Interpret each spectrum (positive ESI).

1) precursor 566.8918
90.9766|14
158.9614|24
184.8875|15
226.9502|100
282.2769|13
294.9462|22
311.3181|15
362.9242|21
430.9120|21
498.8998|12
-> Likely inorganic or metal-containing ion. This scan alone may not settle the call. (p = 0.60). Observed at 9.9 min.

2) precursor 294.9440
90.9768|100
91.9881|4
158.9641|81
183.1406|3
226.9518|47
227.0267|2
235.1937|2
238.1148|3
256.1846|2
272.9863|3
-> Likely inorganic or metal-containing ion. (p = 0.80). Observed at 10.2 min.

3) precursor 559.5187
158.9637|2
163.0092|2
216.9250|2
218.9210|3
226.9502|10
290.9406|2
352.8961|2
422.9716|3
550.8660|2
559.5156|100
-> Ion formula probably C34H68N2NaO2+. This ion alone may not settle the call. Observed at 10.3 min.

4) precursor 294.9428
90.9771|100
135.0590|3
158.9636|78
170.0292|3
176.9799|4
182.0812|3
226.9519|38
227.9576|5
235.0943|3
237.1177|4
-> Likely salt cluster ion: C4O4F6Na3+. (p = 0.97). Observed at 10.3 min.

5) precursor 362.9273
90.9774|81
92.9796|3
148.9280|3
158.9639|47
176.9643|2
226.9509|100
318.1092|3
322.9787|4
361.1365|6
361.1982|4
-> Likely inorganic or metal-containing ion. (p = 0.80). Observed at 10.5 min.

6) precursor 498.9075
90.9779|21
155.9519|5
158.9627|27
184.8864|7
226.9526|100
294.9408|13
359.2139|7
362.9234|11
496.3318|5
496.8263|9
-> Likely inorganic or metal-containing ion. (p = 0.80). Observed at 10.0 min.

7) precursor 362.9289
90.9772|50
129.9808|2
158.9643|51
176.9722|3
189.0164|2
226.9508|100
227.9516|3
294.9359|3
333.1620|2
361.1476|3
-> Likely inorganic or metal-containing ion. (p = 0.80). Observed at 10.2 min.

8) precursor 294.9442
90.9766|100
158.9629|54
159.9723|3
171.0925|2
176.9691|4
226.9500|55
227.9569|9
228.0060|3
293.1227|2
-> Likely inorganic or metal-containing ion. (p = 0.80). Observed at 10.5 min.

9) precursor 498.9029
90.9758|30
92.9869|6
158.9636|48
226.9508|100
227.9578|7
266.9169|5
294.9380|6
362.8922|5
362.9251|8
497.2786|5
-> Likely inorganic or metal-containing ion. (p = 0.80). Observed at 10.1 min.

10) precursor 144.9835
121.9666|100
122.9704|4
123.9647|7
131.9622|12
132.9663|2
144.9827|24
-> Ion formula probably C5H2N2NaS+. This scan alone may not settle the call. Much of the strong signal is not assigned to this ion. Observed at 9.9 min.

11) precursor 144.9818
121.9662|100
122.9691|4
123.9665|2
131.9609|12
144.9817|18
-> Likely inorganic or metal-containing ion. (p = 0.80). Observed at 10.1 min.

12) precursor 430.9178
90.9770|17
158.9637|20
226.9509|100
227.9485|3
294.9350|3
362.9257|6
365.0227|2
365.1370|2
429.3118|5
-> Likely inorganic or metal-containing ion. (p = 0.80). Observed at 10.2 min.

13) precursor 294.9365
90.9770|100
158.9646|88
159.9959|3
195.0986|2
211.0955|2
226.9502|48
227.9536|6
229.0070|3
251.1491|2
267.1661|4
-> Likely inorganic or metal-containing ion. (p = 0.80). Observed at 10.5 min.

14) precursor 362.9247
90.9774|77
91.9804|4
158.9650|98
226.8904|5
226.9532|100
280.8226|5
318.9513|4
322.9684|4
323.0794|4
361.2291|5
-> Likely inorganic or metal-containing ion. (p = 0.80). Observed at 10.2 min.

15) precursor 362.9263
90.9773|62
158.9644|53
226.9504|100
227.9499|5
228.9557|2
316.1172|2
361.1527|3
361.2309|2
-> Likely inorganic or metal-containing ion. (p = 0.80). Observed at 10.2 min.

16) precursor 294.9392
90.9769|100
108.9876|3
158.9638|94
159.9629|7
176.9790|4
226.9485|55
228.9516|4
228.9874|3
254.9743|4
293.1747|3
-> Likely salt cluster ion: C4O4F6Na3+. (p = 0.97). Observed at 10.1 min.

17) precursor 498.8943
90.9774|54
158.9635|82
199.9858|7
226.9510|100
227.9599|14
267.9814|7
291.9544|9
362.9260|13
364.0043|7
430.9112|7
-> Likely inorganic or metal-containing ion. (p = 0.80). Observed at 10.1 min.

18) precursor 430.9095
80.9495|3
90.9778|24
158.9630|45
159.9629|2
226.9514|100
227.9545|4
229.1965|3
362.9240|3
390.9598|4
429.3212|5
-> Likely inorganic or metal-containing ion. (p = 0.80). Observed at 10.3 min.

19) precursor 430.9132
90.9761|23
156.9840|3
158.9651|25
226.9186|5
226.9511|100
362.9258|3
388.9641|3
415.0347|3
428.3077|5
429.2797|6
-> Likely inorganic or metal-containing ion. (p = 0.80). Observed at 10.1 min.

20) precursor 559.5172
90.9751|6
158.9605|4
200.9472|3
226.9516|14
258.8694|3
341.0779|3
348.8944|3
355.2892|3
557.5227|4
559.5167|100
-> Ion formula probably C34H68N2NaO2+. This ion alone may not settle the call. Observed at 10.3 min.

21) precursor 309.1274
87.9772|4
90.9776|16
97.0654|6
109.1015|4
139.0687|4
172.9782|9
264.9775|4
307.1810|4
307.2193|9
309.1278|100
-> Low-mass fragments fit 109.1015 C8H13+, 97.0654 C6H9O+. Formula: undetermined. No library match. Observed at 10.5 min.

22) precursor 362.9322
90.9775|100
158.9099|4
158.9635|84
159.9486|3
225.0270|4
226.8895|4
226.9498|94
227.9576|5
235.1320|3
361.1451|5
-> Likely salt cluster ion: C2H9O10SNa6+. (p = 0.97). Observed at 10.2 min.

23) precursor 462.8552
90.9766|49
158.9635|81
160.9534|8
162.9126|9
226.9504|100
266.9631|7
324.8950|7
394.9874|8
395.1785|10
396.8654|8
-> Likely inorganic or metal-containing ion. (p = 0.80). Observed at 9.9 min.

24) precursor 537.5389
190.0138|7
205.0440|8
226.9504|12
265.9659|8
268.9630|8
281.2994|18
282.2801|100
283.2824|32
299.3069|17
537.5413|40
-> Ion C34H69N2O2+, likely [M+H]+ of C34H68N2O2; structure open. This scan alone may not settle the call. (p = 0.73). Observed at 10.3 min.
Ranked candidates for C34H68N2O2 [M+H]+: N-[2-(hexadecanoylamino)ethyl]hexadecanamide, CCCCCCCCCCCCCCCC(=O)NCCNC(=O)CCCCCCCCCCCCCCC, p=0.30; 2-hexyl-N-[2-(2-hexyldecanoylamino)ethyl]decanamide, CCCCCCCCC(CCCCCC)C(=O)NCCNC(=O)C(CCCCCC)CCCCCCCC, p=0.05; none of these, p=0.65
Peak assignments: 537.5413 C34H69N2O2+ precursor; 299.3069 C18H39N2O+; 282.2801 C18H36NO+

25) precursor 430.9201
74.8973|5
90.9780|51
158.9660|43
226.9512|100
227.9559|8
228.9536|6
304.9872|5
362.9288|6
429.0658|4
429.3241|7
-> Likely inorganic or metal-containing ion. (p = 0.80). Observed at 10.2 min.

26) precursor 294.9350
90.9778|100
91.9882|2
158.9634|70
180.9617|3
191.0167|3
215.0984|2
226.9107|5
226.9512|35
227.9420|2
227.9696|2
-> Likely inorganic or metal-containing ion. (p = 0.80). Observed at 10.2 min.

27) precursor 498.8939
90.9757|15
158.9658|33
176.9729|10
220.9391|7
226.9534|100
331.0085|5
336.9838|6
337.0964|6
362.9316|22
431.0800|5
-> Likely inorganic or metal-containing ion. This scan alone may not settle the call. (p = 0.65). Observed at 10.0 min.

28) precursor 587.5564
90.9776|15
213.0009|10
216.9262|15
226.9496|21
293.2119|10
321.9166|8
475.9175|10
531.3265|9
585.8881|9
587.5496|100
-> Likely inorganic or metal-containing ion. (p = 0.65). Observed at 10.2 min.

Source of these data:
Sample origin: Homo sapiens
Acquired on: impact
This injection: method: C18 reverse phase, ESI positive, Maxis Impact HD; clinical group: healthy; extract: ethanol-water (9:1); time: day 2; material: feces
Project: Malawi Legume Study
Tags: Stool, metabolomics
Repository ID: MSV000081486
